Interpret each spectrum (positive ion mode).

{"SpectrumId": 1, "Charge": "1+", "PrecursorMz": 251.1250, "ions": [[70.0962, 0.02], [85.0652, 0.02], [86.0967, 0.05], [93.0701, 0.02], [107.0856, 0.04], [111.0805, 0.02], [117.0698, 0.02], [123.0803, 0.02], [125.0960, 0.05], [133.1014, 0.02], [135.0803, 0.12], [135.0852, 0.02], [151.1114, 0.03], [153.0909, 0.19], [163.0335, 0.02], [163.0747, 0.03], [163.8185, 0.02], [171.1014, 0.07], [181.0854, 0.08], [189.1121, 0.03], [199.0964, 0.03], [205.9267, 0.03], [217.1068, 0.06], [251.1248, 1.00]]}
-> Fragments with one fitting formula: 171.1014 C9H15O3+, 151.1114 C10H15O+, 125.0960 C8H13O+, 123.0803 C8H11O+, 111.0805 C7H11O+, 107.0856 C8H11+, 93.0701 C7H9+, 86.0967 C5H12N+, 85.0652 C5H9O+. Often a marker: 86.0967 (leucine or isoleucine immonium); isomers are possible. Retention time: 127 s.

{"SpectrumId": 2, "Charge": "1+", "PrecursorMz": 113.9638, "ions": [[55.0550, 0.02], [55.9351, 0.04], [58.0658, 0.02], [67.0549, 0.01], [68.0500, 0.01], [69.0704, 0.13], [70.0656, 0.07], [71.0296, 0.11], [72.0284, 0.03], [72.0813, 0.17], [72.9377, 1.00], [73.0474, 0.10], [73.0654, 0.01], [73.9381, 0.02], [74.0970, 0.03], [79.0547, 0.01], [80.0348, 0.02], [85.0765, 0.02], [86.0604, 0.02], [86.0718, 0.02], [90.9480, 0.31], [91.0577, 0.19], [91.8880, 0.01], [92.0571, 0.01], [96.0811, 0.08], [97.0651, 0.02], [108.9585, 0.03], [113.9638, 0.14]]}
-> Probably not a sample metabolite as such: iron adduct ion, FeC2H4NO+. (p = 0.97). Retention time: 128 s.

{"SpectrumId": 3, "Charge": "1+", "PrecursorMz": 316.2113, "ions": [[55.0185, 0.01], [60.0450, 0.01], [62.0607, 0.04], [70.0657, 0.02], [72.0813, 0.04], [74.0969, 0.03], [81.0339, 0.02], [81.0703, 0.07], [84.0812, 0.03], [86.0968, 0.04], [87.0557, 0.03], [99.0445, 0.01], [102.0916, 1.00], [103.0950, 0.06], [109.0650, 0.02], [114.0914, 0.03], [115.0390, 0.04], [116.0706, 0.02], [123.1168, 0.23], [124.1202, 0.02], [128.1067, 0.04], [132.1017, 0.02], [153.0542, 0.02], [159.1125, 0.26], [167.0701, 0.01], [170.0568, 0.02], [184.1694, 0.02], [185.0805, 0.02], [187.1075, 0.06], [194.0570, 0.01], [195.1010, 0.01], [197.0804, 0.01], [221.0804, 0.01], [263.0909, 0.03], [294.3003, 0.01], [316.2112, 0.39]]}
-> Best ion formula, uncertain: C16H30NO5+. This scan alone may not settle the call. (p = 0.75). Retention time: 128 s.
Peak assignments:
- 81.0703: C6H9+
- 102.0916: C5H12NO+
- 115.0390: C5H7O3+
- 123.1168: C9H15+
- 128.1067: C7H14NO+
- 316.2112: C16H30NO5+ (precursor)

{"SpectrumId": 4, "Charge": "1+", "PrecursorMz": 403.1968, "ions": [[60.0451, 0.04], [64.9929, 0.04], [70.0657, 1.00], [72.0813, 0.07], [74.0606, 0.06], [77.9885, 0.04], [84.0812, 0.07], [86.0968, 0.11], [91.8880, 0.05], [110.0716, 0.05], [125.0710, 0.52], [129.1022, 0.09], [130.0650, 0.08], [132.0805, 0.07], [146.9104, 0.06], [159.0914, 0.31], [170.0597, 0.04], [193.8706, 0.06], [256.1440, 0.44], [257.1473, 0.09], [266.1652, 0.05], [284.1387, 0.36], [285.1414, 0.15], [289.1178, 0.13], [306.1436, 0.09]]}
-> [M+H]+ of C20H26N4O5; probably CC(O)C(NC(=O)C(Cc1c[nH]c2ccccc12)NC(=O)C1CCCN1)C(=O)O or a near isomer. (p = 0.74). Retention time: 128 s.
Peak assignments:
- 60.0451: C2H6NO+
- 70.0657: C4H8N+
- 72.0813: C4H10N+
- 74.0606: C3H8NO+
- 84.0812: C5H10N+
- 86.0968: C5H12N+
- 110.0716: C5H8N3+
- 125.0710: C6H9N2O+
- 129.1022: C6H13N2O+
- 130.0650: C9H8N+
- 132.0805: C9H10N+
- 159.0914: C10H11N2+
- 170.0597: C11H8NO+
- 256.1440: C15H18N3O+
- 266.1652: C17H20N3+
- 284.1387: C16H18N3O2+
- 289.1178: C15H17N2O4+
Structure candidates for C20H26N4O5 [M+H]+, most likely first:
- CC(O)C(NC(=O)C(Cc1c[nH]c2ccccc12)NC(=O)C1CCCN1)C(=O)O 74%
- other 26%

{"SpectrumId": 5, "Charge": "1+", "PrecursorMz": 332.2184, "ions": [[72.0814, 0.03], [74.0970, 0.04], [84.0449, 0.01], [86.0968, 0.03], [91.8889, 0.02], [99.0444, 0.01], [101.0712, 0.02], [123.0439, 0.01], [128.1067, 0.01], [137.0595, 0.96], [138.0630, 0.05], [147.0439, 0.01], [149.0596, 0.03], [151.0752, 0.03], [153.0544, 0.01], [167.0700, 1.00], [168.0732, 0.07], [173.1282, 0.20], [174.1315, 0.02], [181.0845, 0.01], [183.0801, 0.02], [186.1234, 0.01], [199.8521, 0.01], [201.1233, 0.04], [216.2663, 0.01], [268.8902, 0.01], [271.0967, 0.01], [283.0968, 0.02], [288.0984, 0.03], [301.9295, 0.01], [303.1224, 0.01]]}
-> C15H30N3O5+; most likely C15H29N3O5 as [M+H]+. No structure assigned. (p = 0.85). Retention time: 129 s.
Peak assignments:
- 137.0595: C8H9O2+
- 167.0700: C9H11O3+
- 173.1282: C8H17N2O2+
Structure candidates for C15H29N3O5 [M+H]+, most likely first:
- Thr-Val-Leu, CC(C)CC(NC(=O)C(NC(=O)C(N)C(C)O)C(C)C)C(=O)O 16%
- Thr-Val-Ile, CCC(C)C(NC(=O)C(NC(=O)C(N)C(C)O)C(C)C)C(=O)O 9%
- other 75%

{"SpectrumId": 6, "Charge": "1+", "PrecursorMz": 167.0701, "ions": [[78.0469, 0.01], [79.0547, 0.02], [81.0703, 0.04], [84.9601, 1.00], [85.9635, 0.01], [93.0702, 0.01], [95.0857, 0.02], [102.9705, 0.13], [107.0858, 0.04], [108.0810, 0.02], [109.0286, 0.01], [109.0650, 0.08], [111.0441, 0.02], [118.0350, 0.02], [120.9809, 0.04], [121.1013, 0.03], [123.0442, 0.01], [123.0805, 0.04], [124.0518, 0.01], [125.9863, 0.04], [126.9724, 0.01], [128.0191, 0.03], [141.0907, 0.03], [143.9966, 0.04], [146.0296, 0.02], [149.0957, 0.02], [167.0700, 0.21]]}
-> Ion formula C9H11O3+; adduct and structure open. Much of the strong signal is not assigned to this ion. Retention time: 131 s.

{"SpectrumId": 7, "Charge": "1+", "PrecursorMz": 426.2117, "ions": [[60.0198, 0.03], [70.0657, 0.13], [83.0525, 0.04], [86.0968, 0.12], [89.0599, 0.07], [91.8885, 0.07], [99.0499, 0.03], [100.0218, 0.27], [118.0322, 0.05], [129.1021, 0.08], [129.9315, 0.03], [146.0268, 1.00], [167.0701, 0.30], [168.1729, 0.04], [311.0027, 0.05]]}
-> Best ion formula, uncertain: C21H32NO8+. This scan alone may not settle the call. Much of the strong signal is not assigned to this ion. Retention time: 133 s.

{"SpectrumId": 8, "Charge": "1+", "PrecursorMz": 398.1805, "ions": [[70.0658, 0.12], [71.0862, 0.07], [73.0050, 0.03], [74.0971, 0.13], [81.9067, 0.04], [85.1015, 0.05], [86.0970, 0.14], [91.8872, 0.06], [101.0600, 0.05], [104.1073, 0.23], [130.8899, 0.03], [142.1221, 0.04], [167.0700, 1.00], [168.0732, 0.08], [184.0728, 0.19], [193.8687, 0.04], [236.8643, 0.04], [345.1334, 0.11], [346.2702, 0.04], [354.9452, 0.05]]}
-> Best ion formula, uncertain: C19H28NO8+. (p = 0.82). Retention time: 133 s.
Peak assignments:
- 71.0862: C5H11+
- 85.1015: C6H13+
- 101.0600: C5H9O2+
- 167.0700: C9H11O3+
- 184.0728: C9H12O4+•
- 345.1334: C19H21O6+

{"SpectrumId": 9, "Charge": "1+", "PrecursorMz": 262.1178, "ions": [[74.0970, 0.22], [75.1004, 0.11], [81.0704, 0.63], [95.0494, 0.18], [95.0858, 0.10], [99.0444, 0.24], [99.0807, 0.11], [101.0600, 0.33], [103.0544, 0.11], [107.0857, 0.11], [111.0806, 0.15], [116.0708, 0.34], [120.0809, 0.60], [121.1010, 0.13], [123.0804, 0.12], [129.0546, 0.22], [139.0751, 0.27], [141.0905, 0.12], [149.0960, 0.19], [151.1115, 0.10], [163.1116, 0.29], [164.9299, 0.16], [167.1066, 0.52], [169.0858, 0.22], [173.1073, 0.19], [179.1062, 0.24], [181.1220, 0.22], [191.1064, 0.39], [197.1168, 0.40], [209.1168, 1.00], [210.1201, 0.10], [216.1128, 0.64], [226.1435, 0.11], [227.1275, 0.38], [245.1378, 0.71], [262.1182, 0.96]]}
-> C13H16N3O3+; most likely C13H15N3O3 as [M+H]+. No structure assigned. This scan alone may not settle the call. (p = 0.82). Retention time: 134 s.
Peak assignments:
- 81.0704: C6H9+
- 95.0494: C6H7O+
- 95.0858: C7H11+
- 99.0444: C5H7O2+
- 99.0807: C6H11O+
- 101.0600: C5H9O2+
- 103.0544: C8H7+
- 107.0857: C8H11+
- 111.0806: C7H11O+
- 116.0708: C5H10NO2+
- 120.0809: C8H10N+
- 121.1010: C9H13+
- 123.0804: C8H11O+
- 129.0546: C6H9O3+
- 139.0751: C8H11O2+
- 141.0905: C8H13O2+
- 149.0960: C10H13O+
- 151.1115: C10H15O+
- 163.1116: C11H15O+
- 167.1066: C10H15O2+
- 169.0858: C9H13O3+
- 173.1073: C11H13N2+
- 179.1062: C11H15O2+
- 191.1064: C12H15O2+
- 209.1168: C10H15N3O2+•
- 216.1128: C12H14N3O+
- 262.1182: C13H16N3O3+ (precursor)

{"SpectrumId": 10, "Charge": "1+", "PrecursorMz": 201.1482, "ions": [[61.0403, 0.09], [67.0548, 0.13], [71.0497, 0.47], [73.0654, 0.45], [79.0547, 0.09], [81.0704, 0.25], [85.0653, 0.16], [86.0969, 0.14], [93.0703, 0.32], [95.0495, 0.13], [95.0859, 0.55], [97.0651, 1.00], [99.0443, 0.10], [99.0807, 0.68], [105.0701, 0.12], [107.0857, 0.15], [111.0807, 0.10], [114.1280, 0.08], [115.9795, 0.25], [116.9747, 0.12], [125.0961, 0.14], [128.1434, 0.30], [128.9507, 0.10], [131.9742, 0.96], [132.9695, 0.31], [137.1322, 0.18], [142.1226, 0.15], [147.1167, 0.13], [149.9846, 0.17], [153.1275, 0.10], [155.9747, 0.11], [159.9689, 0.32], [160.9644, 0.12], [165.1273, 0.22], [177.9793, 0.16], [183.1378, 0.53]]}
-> Precursor loses H2O to 183.1378, 2 H2O to 165.1273, 3 H2O to 147.1167, CH2O2 + H2O to 137.1322. Fragments with one fitting formula: 153.1275 C10H17O+, 142.1226 C8H16NO+, 137.1322 C10H17+, 128.1434 C8H18N+, 125.0961 C8H13O+, 111.0807 C7H11O+, 99.0807 C6H11O+, 99.0443 C5H7O2+, 97.0651 C6H9O+, 95.0859 C7H11+, 85.0653 C5H9O+. Retention time: 137 s.

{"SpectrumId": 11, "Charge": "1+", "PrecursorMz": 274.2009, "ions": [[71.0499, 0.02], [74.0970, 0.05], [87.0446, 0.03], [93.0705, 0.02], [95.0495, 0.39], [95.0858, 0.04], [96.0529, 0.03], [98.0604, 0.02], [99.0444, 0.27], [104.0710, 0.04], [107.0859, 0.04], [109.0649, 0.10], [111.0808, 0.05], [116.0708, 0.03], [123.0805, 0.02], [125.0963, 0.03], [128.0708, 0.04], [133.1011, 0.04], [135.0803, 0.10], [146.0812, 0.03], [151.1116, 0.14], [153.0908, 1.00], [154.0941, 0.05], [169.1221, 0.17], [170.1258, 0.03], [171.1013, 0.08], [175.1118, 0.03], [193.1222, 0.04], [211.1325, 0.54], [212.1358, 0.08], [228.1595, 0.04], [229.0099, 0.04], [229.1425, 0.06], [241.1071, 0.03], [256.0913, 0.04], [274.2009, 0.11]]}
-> Best ion formula, uncertain: C14H28NO4+. (p = 0.72). Retention time: 137 s.
Peak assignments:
- 95.0495: C6H7O+
- 95.0858: C7H11+
- 99.0444: C5H7O2+
- 107.0859: C8H11+
- 109.0649: C7H9O+
- 111.0808: C7H11O+
- 133.1011: C10H13+
- 135.0803: C9H11O+
- 169.1221: C10H17O2+
- 171.1013: C9H15O3+
- 211.1325: C12H19O3+
- 274.2009: C14H28NO4+ (precursor)

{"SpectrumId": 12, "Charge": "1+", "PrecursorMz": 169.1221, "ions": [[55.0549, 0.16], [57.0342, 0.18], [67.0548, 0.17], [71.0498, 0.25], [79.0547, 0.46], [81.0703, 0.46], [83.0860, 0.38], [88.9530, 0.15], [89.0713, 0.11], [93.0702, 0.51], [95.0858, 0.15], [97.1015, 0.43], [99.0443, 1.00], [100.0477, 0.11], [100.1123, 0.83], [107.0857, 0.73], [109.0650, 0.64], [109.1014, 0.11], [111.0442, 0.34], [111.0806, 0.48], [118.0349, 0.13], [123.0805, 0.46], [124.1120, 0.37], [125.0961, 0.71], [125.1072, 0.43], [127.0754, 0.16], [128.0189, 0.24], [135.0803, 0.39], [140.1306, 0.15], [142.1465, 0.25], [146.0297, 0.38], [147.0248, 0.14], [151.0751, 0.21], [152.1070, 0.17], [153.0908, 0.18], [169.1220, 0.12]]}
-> C10H17O2+; most likely C10H16O2 as [M+H]+. No structure assigned. (p = 0.86). Retention time: 138 s.
Peak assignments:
- 55.0549: C4H7+
- 57.0342: C3H5O+
- 67.0548: C5H7+
- 71.0498: C4H7O+
- 79.0547: C6H7+
- 81.0703: C6H9+
- 83.0860: C6H11+
- 93.0702: C7H9+
- 95.0858: C7H11+
- 97.1015: C7H13+
- 99.0443: C5H7O2+
- 107.0857: C8H11+
- 109.0650: C7H9O+
- 109.1014: C8H13+
- 111.0442: C6H7O2+
- 111.0806: C7H11O+
- 123.0805: C8H11O+
- 125.0961: C8H13O+
- 127.0754: C7H11O2+
- 135.0803: C9H11O+
- 153.0908: C9H13O2+
- 169.1220: C10H17O2+ (precursor)

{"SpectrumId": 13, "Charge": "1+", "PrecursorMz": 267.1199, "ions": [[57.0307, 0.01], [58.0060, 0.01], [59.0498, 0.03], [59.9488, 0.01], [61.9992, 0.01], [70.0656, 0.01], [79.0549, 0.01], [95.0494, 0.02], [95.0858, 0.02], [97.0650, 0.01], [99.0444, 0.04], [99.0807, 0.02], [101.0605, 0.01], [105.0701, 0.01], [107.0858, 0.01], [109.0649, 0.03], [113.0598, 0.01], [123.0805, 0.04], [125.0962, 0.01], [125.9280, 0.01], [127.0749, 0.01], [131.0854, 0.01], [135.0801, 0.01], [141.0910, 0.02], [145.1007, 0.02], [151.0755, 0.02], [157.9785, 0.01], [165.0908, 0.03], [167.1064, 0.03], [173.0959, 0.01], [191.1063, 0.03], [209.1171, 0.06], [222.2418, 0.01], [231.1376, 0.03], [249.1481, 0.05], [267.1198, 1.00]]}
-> Fragments with one fitting formula: 141.0910 C8H13O2+, 131.0854 C10H11+, 125.0962 C8H13O+, 123.0805 C8H11O+, 113.0598 C6H9O2+, 109.0649 C7H9O+, 107.0858 C8H11+, 105.0701 C8H9+, 99.0807 C6H11O+, 99.0444 C5H7O2+, 97.0650 C6H9O+, 95.0858 C7H11+, 95.0494 C6H7O+, 70.0656 C4H8N+. Often a marker: 70.0656 (proline immonium); isomers are possible. Retention time: 139 s.

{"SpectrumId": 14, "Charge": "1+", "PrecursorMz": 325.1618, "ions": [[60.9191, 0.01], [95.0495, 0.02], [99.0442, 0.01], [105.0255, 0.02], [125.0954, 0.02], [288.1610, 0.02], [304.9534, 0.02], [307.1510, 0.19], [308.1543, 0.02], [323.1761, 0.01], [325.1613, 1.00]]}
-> Best ion formula, uncertain: C15H26NaO6+. (p = 0.87). Retention time: 140 s.
Peak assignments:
- 95.0495: C6H7O+
- 99.0442: C5H7O2+
- 125.0954: C8H13O+
- 307.1510: C15H24NaO5+
- 325.1613: C15H26NaO6+ (precursor)

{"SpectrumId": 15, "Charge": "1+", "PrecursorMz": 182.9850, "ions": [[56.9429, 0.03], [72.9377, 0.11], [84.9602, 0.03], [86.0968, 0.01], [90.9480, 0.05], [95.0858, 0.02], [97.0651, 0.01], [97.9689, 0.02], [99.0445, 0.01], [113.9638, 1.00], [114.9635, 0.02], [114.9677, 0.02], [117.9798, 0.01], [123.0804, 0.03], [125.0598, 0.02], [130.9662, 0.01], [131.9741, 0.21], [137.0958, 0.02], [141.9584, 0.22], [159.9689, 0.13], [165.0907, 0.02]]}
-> Reads as inorganic or metal-containing ion. (p = 0.80). Retention time: 141 s.

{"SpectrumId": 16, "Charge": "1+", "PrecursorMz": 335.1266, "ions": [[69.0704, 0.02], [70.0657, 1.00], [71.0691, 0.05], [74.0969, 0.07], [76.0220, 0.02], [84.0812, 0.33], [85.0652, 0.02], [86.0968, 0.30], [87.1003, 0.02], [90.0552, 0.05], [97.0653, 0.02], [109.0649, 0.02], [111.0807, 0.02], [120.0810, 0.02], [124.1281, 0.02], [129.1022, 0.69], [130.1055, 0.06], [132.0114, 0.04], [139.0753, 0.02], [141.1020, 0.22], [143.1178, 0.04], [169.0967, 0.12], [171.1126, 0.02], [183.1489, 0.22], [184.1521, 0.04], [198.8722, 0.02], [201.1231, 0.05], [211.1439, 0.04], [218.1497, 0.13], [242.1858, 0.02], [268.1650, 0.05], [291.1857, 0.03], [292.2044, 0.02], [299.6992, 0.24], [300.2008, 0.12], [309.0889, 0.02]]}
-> C13H23N2O6S+; most likely C13H22N2O6S as [M+H]+. No structure assigned. This scan alone may not settle the call. (p = 0.77). Retention time: 141 s.
Peak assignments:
- 70.0657: C4H8N+
- 74.0969: C4H12N+
- 84.0812: C5H10N+
- 86.0968: C5H12N+
- 90.0552: C3H8NO2+
- 129.1022: C6H13N2O+
- 132.0114: C4H6NO2S+
- 141.1020: C7H13N2O+
- 169.0967: C8H13N2O2+
- 183.1489: C10H19N2O+
- 201.1231: C9H17N2O3+
- 211.1439: C11H19N2O2+

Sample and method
Organism or sample type: Homo sapiens
Acquired on: Q Exactive
Study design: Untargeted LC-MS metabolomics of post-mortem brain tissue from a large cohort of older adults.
Material: brain tissue
Data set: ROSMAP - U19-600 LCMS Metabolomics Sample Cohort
Tags: brain
